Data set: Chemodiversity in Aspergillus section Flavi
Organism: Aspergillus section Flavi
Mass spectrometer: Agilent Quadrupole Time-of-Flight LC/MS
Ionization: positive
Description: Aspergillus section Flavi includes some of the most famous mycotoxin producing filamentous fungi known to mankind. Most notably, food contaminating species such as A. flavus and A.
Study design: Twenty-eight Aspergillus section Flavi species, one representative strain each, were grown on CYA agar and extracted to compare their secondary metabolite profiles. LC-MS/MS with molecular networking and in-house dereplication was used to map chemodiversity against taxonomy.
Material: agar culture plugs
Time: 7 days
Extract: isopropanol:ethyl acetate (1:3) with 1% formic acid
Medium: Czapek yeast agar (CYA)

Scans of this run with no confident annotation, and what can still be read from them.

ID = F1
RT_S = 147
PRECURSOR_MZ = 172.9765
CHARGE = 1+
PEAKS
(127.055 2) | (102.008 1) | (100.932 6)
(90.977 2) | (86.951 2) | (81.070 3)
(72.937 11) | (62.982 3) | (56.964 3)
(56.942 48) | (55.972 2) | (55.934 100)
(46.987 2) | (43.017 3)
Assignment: Reads as inorganic or metal-containing ion. Estimated probability 0.80.

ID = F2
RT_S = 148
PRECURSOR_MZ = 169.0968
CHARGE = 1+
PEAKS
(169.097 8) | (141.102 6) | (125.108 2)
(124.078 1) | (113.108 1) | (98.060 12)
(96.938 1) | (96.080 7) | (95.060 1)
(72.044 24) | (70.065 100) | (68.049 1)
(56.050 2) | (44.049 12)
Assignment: [M+H]+ of C8H12N2O2; best candidate, uncertain: Cyclo(-Ala-Pro), CC1N=C(O)C2CCCN2C1=O. Class: Carboxylic acids and derivatives. Estimated probability 0.67.
Ranked candidates for C8H12N2O2 [M+H]+: Cyclo(-Ala-Pro), CC1N=C(O)C2CCCN2C1=O, p=0.67; other, p=0.33
Peak formulas, by exact mass: m/z 44.049 C2H6N+ (C6H7NO2 lost); m/z 70.065 C4H8N+ (C4H5NO2 lost); m/z 72.044 C3H6NO+ (C5H7NO lost); m/z 96.080 C6H10N+ (C2H3NO2 lost); m/z 98.060 C5H8NO+ (C3H5NO lost); m/z 141.102 C7H13N2O+ (CO lost); m/z 169.097 C8H13N2O2+ precursor

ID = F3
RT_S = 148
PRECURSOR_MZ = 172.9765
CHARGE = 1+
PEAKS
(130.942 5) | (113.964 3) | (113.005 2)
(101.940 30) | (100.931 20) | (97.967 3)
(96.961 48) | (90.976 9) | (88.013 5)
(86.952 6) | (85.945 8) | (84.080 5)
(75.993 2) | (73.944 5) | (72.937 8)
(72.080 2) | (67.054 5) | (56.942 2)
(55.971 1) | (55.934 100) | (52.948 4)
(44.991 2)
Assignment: Reads as inorganic or metal-containing ion. Estimated probability 0.80.

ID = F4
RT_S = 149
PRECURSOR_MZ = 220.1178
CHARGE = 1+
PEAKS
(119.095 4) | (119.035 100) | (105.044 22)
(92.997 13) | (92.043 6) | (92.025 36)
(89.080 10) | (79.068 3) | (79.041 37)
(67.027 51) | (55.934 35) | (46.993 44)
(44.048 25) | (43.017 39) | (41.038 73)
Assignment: Ion C10H14N5O+, likely [M+H]+ of C10H13N5O; structure open. This scan alone may not settle the call. Estimated probability 0.78.
Ranked candidates for C10H13N5O [M+H]+: 9-[(2R,5R)-5-methyloxolan-2-yl]purin-6-amine, CC1CCC(n2cnc3c(N)ncnc32)O1, p=0.15; Zeatin, CC(=CCNc1nc[nH]c2ncnc1-2)CO, p=0.07; other, p=0.78
Peak formulas, by exact mass: m/z 41.038 C3H5+ (C7H9N5O lost); m/z 79.041 C5H5N+•; m/z 92.025 C6H4O+•; m/z 105.044 C6H5N2+ (C4H9N3O lost); m/z 119.035 C5H3N4+ (C5H11NO lost)

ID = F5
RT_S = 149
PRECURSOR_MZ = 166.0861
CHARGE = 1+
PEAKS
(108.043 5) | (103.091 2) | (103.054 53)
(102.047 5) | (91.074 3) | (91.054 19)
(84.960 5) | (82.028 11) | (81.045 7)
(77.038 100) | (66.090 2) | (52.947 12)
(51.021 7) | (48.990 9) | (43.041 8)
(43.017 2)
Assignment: Likely Phenylalanine, NC(Cc1ccccc1)C(=O)O (C9H11NO2, [M+H]+). Class: Carboxylic acids and derivatives. This scan alone may not settle the call. Estimated probability 0.89.
Ranked candidates for C9H11NO2 [M+H]+: Phenylalanine, NC(Cc1ccccc1)C(=O)O, p=0.89; other, p=0.11
Peak formulas, by exact mass: m/z 77.038 C6H5+ phenyl; m/z 82.028 C4H4NO+ (C5H8O lost); m/z 91.054 C7H7+ benzyl/tropylium; m/z 103.054 C8H7+ (CH5NO2 lost)

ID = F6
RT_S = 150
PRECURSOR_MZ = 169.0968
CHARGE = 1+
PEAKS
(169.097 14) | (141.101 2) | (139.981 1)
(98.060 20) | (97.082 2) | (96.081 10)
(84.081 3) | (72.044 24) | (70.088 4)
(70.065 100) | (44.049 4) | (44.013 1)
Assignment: [M+H]+ of C8H12N2O2; best candidate, uncertain: Cyclo(-Ala-Pro), CC1N=C(O)C2CCCN2C1=O. Class: Carboxylic acids and derivatives. Estimated probability 0.70.
Ranked candidates for C8H12N2O2 [M+H]+: Cyclo(-Ala-Pro), CC1N=C(O)C2CCCN2C1=O, p=0.70; other, p=0.30
Peak formulas, by exact mass: m/z 44.049 C2H6N+ (C6H7NO2 lost); m/z 70.065 C4H8N+ (C4H5NO2 lost); m/z 72.044 C3H6NO+ (C5H7NO lost); m/z 96.081 C6H10N+ (C2H3NO2 lost); m/z 98.060 C5H8NO+ (C3H5NO lost); m/z 169.097 C8H13N2O2+ precursor

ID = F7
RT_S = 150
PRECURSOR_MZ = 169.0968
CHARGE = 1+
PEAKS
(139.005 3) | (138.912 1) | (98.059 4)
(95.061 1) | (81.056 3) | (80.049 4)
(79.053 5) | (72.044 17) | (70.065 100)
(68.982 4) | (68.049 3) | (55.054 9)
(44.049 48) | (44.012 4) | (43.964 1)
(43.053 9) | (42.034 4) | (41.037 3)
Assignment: [M+H]+ of C8H12N2O2; best candidate, uncertain: Cyclo(-Ala-Pro), CC1N=C(O)C2CCCN2C1=O. Class: Carboxylic acids and derivatives. Estimated probability 0.64.
Ranked candidates for C8H12N2O2 [M+H]+: Cyclo(-Ala-Pro), CC1N=C(O)C2CCCN2C1=O, p=0.64; other, p=0.36
Peak formulas, by exact mass: m/z 42.034 C2H4N+ (C6H9NO2 lost); m/z 43.053 C3H7+ (C5H6N2O2 lost); m/z 44.012 CH2NO+ (C7H11NO lost); m/z 44.049 C2H6N+ (C6H7NO2 lost); m/z 55.054 C4H7+ (C4H6N2O2 lost); m/z 70.065 C4H8N+ (C4H5NO2 lost); m/z 72.044 C3H6NO+ (C5H7NO lost); m/z 79.053 C6H7+ (C2H6N2O2 lost); m/z 80.049 C5H6N+ (C3H7NO2 lost)

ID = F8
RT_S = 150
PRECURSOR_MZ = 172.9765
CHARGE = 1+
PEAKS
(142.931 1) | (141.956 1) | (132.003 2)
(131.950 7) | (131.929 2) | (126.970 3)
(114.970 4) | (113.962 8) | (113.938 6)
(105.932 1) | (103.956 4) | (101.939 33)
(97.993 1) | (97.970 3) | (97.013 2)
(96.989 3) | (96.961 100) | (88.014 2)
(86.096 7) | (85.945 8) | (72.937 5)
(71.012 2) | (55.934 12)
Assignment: Reads as inorganic or metal-containing ion. Estimated probability 0.80.

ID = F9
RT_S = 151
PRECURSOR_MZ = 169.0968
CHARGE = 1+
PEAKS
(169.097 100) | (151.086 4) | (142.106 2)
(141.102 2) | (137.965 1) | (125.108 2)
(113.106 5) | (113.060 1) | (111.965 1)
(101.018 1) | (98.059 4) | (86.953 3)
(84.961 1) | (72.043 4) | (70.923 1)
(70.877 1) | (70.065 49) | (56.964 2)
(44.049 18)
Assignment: [M+H]+ of C8H12N2O2; best candidate, uncertain: Cyclo(-Ala-Pro), CC1N=C(O)C2CCCN2C1=O. Class: Carboxylic acids and derivatives. This scan alone may not settle the call. Estimated probability 0.66.
Ranked candidates for C8H12N2O2 [M+H]+: Cyclo(-Ala-Pro), CC1N=C(O)C2CCCN2C1=O, p=0.66; other, p=0.34
Peak formulas, by exact mass: m/z 44.049 C2H6N+ (C6H7NO2 lost); m/z 70.065 C4H8N+ (C4H5NO2 lost); m/z 72.043 C3H6NO+ (C5H7NO lost); m/z 98.059 C5H8NO+ (C3H5NO lost); m/z 113.106 C6H13N2+ (C2O2 lost); m/z 151.086 C8H11N2O+ (H2O lost); m/z 169.097 C8H13N2O2+ precursor

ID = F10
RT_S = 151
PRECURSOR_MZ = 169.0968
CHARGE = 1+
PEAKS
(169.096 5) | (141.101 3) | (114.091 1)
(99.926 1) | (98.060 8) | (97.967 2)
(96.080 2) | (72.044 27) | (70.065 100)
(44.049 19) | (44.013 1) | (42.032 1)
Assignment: [M+H]+ of C8H12N2O2; best candidate, uncertain: Cyclo(-Ala-Pro), CC1N=C(O)C2CCCN2C1=O. Class: Carboxylic acids and derivatives. Estimated probability 0.67.
Ranked candidates for C8H12N2O2 [M+H]+: Cyclo(-Ala-Pro), CC1N=C(O)C2CCCN2C1=O, p=0.67; other, p=0.33
Peak formulas, by exact mass: m/z 44.049 C2H6N+ (C6H7NO2 lost); m/z 70.065 C4H8N+ (C4H5NO2 lost); m/z 72.044 C3H6NO+ (C5H7NO lost); m/z 98.060 C5H8NO+ (C3H5NO lost); m/z 169.096 C8H13N2O2+ precursor

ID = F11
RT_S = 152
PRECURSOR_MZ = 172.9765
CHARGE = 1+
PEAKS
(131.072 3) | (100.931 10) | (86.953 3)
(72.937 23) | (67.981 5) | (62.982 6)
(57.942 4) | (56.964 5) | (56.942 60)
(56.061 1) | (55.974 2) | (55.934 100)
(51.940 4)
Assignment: Reads as inorganic or metal-containing ion. Estimated probability 0.80.

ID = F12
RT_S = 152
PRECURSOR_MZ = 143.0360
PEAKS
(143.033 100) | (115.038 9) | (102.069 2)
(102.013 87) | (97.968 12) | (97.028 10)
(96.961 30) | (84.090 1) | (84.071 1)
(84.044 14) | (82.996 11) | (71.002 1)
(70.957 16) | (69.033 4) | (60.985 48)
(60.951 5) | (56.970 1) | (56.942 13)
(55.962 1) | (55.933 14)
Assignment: Unknown.

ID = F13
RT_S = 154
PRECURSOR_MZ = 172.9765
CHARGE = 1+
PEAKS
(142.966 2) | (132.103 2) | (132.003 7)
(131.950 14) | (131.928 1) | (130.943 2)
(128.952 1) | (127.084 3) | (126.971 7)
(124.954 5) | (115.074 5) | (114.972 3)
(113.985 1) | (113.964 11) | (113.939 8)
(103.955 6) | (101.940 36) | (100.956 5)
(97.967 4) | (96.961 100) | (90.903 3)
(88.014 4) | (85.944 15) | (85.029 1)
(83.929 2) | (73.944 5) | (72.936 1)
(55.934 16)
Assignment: Reads as inorganic or metal-containing ion. Estimated probability 0.80.

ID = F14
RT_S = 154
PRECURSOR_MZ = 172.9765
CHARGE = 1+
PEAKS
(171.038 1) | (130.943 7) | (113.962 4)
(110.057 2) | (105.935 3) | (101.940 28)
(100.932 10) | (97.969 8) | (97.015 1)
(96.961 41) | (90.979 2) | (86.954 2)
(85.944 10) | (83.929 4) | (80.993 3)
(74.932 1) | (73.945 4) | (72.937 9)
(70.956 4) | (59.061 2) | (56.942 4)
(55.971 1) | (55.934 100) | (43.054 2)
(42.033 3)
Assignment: Reads as inorganic or metal-containing ion. Estimated probability 0.80.

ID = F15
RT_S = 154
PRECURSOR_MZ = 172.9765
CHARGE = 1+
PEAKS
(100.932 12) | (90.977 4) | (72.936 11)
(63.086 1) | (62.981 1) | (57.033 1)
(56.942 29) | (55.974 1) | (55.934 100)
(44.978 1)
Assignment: Reads as inorganic or metal-containing ion. Estimated probability 0.80.
